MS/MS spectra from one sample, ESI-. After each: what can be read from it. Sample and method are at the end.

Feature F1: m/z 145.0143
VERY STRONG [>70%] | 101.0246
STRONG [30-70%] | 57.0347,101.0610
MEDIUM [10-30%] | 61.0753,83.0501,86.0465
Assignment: Losses from the precursor: CO2 to 101.0246. [M-H]- of C5H6O5; best candidate, uncertain: Alpha-ketoglutaric acid, O=C(O)CCC(=O)C(=O)O. (p = 0.65). tR 12.1 min. Energy setting: 77.
Possible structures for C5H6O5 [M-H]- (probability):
Alpha-ketoglutaric acid, O=C(O)CCC(=O)C(=O)O: 65%
Acetonedicarboxylic acid, O=C(O)CC(=O)CC(=O)O: 9%
other: 26%

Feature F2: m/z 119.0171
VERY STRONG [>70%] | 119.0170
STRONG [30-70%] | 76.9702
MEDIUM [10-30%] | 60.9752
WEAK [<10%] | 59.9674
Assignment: Losses from the precursor: C3H6 to 76.9702. Fragment formulas: 76.9702 CHO2S-, 60.9752 CHOS-. Best ion formula, uncertain: C4H7O2S-. (p = 0.51). tR 12.2 min. Energy setting: 77.

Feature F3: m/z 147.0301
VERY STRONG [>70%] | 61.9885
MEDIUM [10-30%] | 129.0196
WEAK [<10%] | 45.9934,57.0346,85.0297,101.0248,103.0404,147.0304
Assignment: Ion formula C5H7O5-; adduct and structure open. Much of the strong signal is not assigned to this ion. The spectrum may be mixed. tR 12.3 min. Energy setting: 77.

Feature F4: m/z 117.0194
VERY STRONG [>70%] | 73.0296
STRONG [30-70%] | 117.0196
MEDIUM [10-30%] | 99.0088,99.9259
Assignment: Losses from the precursor: H2O to 99.0088, CO2 to 73.0296. Fragments: 99.0088 C4H3O3-, 73.0296 C3H5O2-. [M-H]- of C4H6O4; best candidate, uncertain: Succinic acid, O=C(O)CCC(=O)O. (p = 0.60). tR 12.1 min. Energy setting: 77.
Possible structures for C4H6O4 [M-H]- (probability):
Succinic acid, O=C(O)CCC(=O)O: 60%
other: 40%

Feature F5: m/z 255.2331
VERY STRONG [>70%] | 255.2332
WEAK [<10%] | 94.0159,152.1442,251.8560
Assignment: Ion formula C16H31O2-; adduct and structure open. tR 12.2 min. Energy setting: 77.

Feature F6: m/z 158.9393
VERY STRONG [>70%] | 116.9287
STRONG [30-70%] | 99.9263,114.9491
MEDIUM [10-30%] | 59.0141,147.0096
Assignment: Likely inorganic or metal-containing ion. (p = 0.80). tR 12.3 min. Energy setting: 77.

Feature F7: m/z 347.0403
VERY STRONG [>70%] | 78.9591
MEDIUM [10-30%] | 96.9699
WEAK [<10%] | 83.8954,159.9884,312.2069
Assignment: Fragment formulas: 96.9699 H2O4P-, 78.9591 O3P-. Tentatively Inosine-5'-monophosphate, O=c1nc[nH]c2c1ncn2C1OC(COP(=O)(O)O)C(O)C1O or a related isomer (C10H13N4O8P, [M-H]-). (p = 0.62). tR 12.2 min. Energy setting: 77.
Possible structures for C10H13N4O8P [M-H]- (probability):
Inosine-5'-monophosphate, O=c1nc[nH]c2c1ncn2C1OC(COP(=O)(O)O)C(O)C1O: 48%
Inosine 2'-phosphate, O=c1nc[nH]c2c1ncn2C1OC(CO)C(O)C1OP(=O)(O)O: 6%
O=c1[nH]c(=O)c2ncn(C3CC(O)C(COP(=O)(O)O)O3)c2[nH]1: 4%
other: 42%

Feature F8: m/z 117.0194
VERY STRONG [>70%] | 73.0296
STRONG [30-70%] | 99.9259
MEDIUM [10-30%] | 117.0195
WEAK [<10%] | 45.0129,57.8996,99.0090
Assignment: Losses from the precursor: CO2 to 73.0296. [M-H]- of C4H6O4; best candidate, uncertain: Succinic acid, O=C(O)CCC(=O)O. (p = 0.60). tR 12.2 min. Energy setting: 77.
Possible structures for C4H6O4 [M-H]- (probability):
Succinic acid, O=C(O)CCC(=O)O: 60%
other: 40%

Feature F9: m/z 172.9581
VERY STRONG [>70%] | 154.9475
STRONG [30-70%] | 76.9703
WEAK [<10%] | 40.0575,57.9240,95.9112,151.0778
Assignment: Likely inorganic or metal-containing ion. (p = 0.65). tR 12.3 min. Energy setting: 77.

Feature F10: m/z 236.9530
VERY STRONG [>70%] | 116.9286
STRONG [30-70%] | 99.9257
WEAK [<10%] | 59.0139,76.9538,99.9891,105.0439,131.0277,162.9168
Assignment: Likely inorganic or metal-containing ion. This scan alone may not settle the call. (p = 0.78). tR 12.3 min. Energy setting: 77.

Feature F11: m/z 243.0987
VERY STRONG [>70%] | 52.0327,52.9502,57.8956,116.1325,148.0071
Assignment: Best ion formula, uncertain: C10H15N2O5-. This scan alone may not settle the call. Much of the strong signal is not assigned to this ion. tR 12.2 min. Energy setting: 77.

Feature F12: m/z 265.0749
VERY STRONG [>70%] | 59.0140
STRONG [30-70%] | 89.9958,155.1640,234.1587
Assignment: Likely formula C10H18O6S ([M-H]-, ion C10H17O6S-). This scan alone may not settle the call. (p = 0.71). tR 12.1 min. Energy setting: 77.

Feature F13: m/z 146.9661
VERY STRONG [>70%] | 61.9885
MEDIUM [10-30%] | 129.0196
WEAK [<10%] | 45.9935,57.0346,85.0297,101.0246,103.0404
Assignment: Formula: undetermined. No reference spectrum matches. tR 12.2 min. Energy setting: 77.

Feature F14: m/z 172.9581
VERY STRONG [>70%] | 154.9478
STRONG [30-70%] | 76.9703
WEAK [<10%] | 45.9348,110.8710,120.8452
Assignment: Likely inorganic or metal-containing ion. (p = 0.65). tR 12.2 min. Energy setting: 77.

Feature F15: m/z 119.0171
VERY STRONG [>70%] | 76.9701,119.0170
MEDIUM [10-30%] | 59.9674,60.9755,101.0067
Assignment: Losses from the precursor: H2O to 101.0067, C3H6 to 76.9701. Best ion formula, uncertain: C4H7O2S-. (p = 0.51). tR 12.2 min. Energy setting: 77.

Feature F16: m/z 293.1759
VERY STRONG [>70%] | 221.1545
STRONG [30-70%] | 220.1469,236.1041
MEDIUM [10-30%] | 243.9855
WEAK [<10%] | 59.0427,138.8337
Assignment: Ion formula C17H25O4-; adduct and structure open. This scan alone may not settle the call. (p = 0.98). tR 12.2 min. Energy setting: 77.

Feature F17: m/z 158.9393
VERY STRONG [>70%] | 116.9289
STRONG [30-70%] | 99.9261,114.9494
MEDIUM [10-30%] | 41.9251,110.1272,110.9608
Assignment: Likely metal adduct ion. (p = 0.82). tR 12.2 min. Energy setting: 77.

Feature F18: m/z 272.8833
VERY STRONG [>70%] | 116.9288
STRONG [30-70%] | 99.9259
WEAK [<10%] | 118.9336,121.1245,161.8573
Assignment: Likely inorganic or metal-containing ion. (p = 0.65). tR 12.2 min. Energy setting: 77.

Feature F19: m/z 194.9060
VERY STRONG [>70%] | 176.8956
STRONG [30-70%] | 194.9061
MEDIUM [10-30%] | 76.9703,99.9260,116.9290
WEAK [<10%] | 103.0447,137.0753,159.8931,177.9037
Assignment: Likely inorganic or metal-containing ion. (p = 0.80). tR 12.2 min. Energy setting: 77.

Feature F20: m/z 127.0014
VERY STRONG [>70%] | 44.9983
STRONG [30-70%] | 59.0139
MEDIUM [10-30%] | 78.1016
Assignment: Probably not a sample metabolite as such: salt cluster ion, C3H4O4Na-. (p = 0.97). tR 12.1 min. Energy setting: 77.

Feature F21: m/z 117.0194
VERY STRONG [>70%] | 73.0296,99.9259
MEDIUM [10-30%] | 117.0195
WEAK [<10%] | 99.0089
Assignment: Losses from the precursor: CO2 to 73.0296. [M-H]- of C4H6O4; best candidate, uncertain: Succinic acid, O=C(O)CCC(=O)O. (p = 0.60). tR 12.3 min. Energy setting: 77.
Possible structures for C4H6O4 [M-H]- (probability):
Succinic acid, O=C(O)CCC(=O)O: 60%
other: 40%

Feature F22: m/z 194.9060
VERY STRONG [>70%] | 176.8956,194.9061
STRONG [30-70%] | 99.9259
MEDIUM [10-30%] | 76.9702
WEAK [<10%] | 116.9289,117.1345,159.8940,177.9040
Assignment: Likely inorganic or metal-containing ion. (p = 0.80). tR 12.3 min. Energy setting: 77.

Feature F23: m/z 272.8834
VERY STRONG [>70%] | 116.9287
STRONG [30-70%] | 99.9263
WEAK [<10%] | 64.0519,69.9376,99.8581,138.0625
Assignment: Likely inorganic or metal-containing ion. (p = 0.65). tR 12.3 min. Energy setting: 77.

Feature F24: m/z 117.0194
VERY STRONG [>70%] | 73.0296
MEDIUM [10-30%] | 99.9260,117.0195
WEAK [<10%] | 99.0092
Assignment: Losses from the precursor: CO2 to 73.0296. Assigned ions: 99.0092 C4H3O3-, 73.0296 C3H5O2-. [M-H]- of C4H6O4; best candidate, uncertain: Succinic acid, O=C(O)CCC(=O)O. (p = 0.60). tR 12.2 min. Energy setting: 77.
Possible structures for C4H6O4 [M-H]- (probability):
Succinic acid, O=C(O)CCC(=O)O: 60%
other: 40%

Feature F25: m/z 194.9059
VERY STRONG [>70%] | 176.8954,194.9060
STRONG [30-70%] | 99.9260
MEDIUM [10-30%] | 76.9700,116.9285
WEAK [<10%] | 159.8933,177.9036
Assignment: Likely inorganic or metal-containing ion. (p = 0.80). tR 12.1 min. Energy setting: 77.

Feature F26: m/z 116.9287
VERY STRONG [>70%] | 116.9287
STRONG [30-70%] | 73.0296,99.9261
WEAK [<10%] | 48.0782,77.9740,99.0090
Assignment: Formula: undetermined. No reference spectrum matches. The spectrum may be mixed. tR 12.3 min. Energy setting: 77.

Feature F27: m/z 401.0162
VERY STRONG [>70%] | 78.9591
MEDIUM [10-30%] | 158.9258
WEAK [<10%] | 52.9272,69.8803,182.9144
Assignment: [M-H]- of C10H16N2O11P2; probably TDP, Cc1cn(C2CC(O)C(COP(=O)(O)OP(=O)(O)O)O2)c(=O)[nH]c1=O or a near isomer. (p = 0.88). tR 12.1 min. Energy setting: 77.
Possible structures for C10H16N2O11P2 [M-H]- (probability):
TDP, Cc1cn(C2CC(O)C(COP(=O)(O)OP(=O)(O)O)O2)c(=O)[nH]c1=O: 48%
Cc1cn(C2CC(OP(=O)(O)OP(=O)(O)O)C(CO)O2)c(=O)[nH]c1=O: 19%
Thymidine-3',5'-diphosphate, Cc1cn(C2CC(OP(=O)(O)O)C(COP(=O)(O)O)O2)c(=O)[nH]c1=O: 18%
other: 15%

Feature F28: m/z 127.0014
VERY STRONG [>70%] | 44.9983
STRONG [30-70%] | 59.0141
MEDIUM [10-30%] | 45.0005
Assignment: Probably not a sample metabolite as such: salt cluster ion, C3H4O4Na-. (p = 0.97). tR 12.3 min. Energy setting: 77.

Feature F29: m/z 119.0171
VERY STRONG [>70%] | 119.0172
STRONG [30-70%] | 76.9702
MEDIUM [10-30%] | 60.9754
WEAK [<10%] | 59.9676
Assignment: Losses from the precursor: C3H6 to 76.9702. Best ion formula, uncertain: C4H7O2S-. (p = 0.51). tR 12.1 min. Energy setting: 77.

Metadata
Organism: Escherichia coli
Mass spectrometer: Thermo Orbitrap Exploris 240
Preparation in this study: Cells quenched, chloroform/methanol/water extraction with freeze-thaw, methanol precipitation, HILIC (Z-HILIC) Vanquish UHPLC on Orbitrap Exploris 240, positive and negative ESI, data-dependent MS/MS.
This injection: time: 2 h; strain: clinical isolate; material: bacterial cell pellet; dose: 4x MIC
Project: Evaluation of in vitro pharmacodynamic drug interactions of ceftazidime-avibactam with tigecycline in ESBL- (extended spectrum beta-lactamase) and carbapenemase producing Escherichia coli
